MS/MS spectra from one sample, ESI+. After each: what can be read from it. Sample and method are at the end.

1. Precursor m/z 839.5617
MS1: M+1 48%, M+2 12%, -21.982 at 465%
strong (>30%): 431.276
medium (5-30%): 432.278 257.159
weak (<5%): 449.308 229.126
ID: Ion formula probably C48H80NaO10+. Estimated probability 0.85. tR 409 s. CE 15.

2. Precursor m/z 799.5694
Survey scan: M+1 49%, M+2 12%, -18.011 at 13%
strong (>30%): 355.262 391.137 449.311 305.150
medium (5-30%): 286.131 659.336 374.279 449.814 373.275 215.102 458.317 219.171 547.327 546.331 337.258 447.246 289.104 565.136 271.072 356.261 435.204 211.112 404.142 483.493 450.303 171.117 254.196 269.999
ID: Ion formula probably C48H79O9+. This ion alone may not settle the call. tR 410 s. CE 15.

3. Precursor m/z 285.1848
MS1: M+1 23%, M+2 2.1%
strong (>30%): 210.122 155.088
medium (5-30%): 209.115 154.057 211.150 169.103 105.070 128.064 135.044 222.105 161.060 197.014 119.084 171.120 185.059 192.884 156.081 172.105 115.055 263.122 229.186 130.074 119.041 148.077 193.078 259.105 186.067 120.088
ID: Ion formula probably C19H25O2+. Some main peaks are unassigned, so the spectrum may be mixed. tR 417 s. CE 15.

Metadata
Instrument: Waters SYNAPT G2-S
